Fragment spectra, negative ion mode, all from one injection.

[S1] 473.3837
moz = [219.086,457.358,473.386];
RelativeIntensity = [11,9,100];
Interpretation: Tentative composition C27H53O6-. This ion alone may not settle the call. Observed at 575 s.

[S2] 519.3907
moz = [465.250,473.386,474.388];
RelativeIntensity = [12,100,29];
label = ["","C27H53O6- loss of CH2O2",""]
Interpretation: Tentative composition C28H55O8-. Observed at 577 s.

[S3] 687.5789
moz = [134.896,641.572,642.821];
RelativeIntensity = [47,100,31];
label = ["","C39H77O6- loss of CH2O2",""]
Interpretation: Tentative composition C40H79O8-. Observed at 572 s.

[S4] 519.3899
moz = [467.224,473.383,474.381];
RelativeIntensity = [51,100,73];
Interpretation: Tentative composition C28H55O8-. This scan alone may not settle the call. Some main peaks are unassigned, so the spectrum may be mixed. Observed at 546 s.

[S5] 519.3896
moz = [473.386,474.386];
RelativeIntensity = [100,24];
label = ["C27H53O6- loss of CH2O2",""]
Interpretation: Tentative composition C28H55O8-. Observed at 563 s.

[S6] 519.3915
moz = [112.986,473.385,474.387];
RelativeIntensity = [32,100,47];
label = ["","C27H53O6- loss of CH2O2",""]
Interpretation: The ion is C28H55O8-. This scan alone may not settle the call. Observed at 555 s.

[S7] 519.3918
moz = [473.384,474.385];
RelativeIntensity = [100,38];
label = ["C27H53O6- loss of CH2O2",""]
Interpretation: Tentative composition C28H55O8-. Observed at 584 s.

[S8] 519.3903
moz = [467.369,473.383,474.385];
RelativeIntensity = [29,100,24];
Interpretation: The ion is C28H55O8-. This scan alone may not settle the call. Observed at 560 s.

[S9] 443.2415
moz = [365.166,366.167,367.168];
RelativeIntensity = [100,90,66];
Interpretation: Tentative composition C20H40ClO8-. This ion alone may not settle the call. Some main peaks are unassigned, so the spectrum may be mixed. Observed at 542 s.

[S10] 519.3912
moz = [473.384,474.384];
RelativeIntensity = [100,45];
label = ["C27H53O6- loss of CH2O2",""]
Interpretation: The ion is C28H55O8-. This scan alone may not settle the call. Observed at 548 s.

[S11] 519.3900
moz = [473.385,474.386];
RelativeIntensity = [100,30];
label = ["C27H53O6- loss of CH2O2",""]
Interpretation: Tentative composition C28H55O8-. Observed at 578 s.

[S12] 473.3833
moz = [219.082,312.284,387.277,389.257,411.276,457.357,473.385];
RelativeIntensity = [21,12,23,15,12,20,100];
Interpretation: Tentative composition C27H53O6-. This scan alone may not settle the call. Observed at 539 s.

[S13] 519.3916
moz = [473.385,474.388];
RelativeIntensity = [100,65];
label = ["C27H53O6- loss of CH2O2",""]
Interpretation: Tentative composition C28H55O8-. Observed at 569 s.

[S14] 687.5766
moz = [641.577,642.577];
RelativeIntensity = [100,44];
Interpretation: Reads as inorganic or metal-containing ion. Observed at 575 s.

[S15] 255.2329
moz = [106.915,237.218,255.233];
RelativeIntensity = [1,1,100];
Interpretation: The ion is C16H31O2-. This scan alone may not settle the call. Observed at 539 s.

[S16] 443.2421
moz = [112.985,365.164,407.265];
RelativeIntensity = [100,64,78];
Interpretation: The ion is C26H35O6-. This scan alone may not settle the call. Some main peaks are unassigned, so the spectrum may be mixed. Observed at 548 s.

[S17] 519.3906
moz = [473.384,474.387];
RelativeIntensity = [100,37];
label = ["C27H53O6- loss of CH2O2",""]
Interpretation: Tentative composition C28H55O8-. Observed at 580 s.

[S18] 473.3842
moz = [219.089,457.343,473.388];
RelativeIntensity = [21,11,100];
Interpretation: Tentative composition C27H53O6-. This ion alone may not settle the call. Observed at 560 s.

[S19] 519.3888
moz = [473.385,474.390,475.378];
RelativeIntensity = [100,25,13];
label = ["C27H53O6- loss of CH2O2","",""]
Interpretation: Tentative composition C28H55O8-. Observed at 588 s.

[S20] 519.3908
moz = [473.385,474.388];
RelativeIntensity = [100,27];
label = ["C27H53O6- loss of CH2O2",""]
Interpretation: Tentative composition C28H55O8-. Observed at 570 s.

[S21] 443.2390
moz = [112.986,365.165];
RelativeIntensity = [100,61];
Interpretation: Tentative composition C24H40ClO3S-. This ion alone may not settle the call. Some main peaks are unassigned, so the spectrum may be mixed. Observed at 540 s.

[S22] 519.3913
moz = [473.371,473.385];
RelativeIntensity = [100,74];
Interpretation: Tentative composition C28H55O8-. This scan alone may not settle the call. Some main peaks are unassigned, so the spectrum may be mixed. Observed at 549 s.

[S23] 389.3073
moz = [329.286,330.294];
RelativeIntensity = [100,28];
label = ["C23H37O- loss of C2H4O2","C23H38O-•"]
Interpretation: The ion is C25H41O3-. This scan alone may not settle the call. Observed at 588 s.
Candidates for C23H38O [M+CH3COO]-, with the chance of each: 0.16 3-heptadec-7-enylphenol, CCCCCCCCCC=CCCCCCCc1cccc(O)c1 | 0.84 other

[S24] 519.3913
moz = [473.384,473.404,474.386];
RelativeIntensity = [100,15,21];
label = ["C27H53O6- loss of CH2O2","",""]
Interpretation: The ion is C28H55O8-. Observed at 564 s.

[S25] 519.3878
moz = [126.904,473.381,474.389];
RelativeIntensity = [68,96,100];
label = ["","C31H53OS- loss of CH2O2","C31H54OS-•"]
Interpretation: Tentative composition C32H55O3S-. This scan alone may not settle the call. Observed at 558 s.

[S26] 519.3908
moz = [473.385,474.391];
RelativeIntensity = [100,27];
label = ["C27H53O6- loss of CH2O2",""]
Interpretation: Tentative composition C28H55O8-. Observed at 552 s.

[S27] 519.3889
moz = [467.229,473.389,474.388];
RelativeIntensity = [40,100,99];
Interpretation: Tentative composition C28H55O8-. This scan alone may not settle the call. Some main peaks are unassigned, so the spectrum may be mixed. Observed at 554 s.

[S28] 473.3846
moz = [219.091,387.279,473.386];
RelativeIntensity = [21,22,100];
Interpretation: Tentative composition C27H53O6-. This ion alone may not settle the call. Observed at 564 s.

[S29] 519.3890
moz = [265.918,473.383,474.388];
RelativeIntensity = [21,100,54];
label = ["","C27H53O6- loss of CH2O2",""]
Interpretation: The ion is C28H55O8-. This scan alone may not settle the call. Observed at 573 s.

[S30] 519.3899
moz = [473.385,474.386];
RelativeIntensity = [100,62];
label = ["C27H53O6- loss of CH2O2",""]
Interpretation: Tentative composition C28H55O8-. Observed at 586 s.

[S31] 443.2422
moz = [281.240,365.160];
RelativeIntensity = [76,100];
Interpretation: The ion is C26H35O6-. This scan alone may not settle the call. Some main peaks are unassigned, so the spectrum may be mixed. Observed at 546 s.

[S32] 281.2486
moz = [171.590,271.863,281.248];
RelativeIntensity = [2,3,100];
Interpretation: The ion is C18H33O2-. This scan alone may not settle the call. Observed at 549 s.

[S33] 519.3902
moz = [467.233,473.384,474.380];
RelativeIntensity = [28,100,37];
label = ["","C27H53O6- loss of CH2O2",""]
Interpretation: Tentative composition C28H55O8-. Observed at 551 s.

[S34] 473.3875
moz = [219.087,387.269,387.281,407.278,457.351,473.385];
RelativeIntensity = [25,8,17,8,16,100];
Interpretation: Tentative composition C27H53O6-. This ion alone may not settle the call. Observed at 567 s.

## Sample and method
Mass spectrometer: Bruker timsTOF
Study design: Seasonal survey of the red alga Asparagopsis taxiformis at Mediterranean sites, linking metabolite profiles to season and seawater temperature. Extracts of gametophytes were separated into crude and vacuum liquid chromatography fractions and profiled by LC-MS/MS.
This injection: run type: blank
Dataset: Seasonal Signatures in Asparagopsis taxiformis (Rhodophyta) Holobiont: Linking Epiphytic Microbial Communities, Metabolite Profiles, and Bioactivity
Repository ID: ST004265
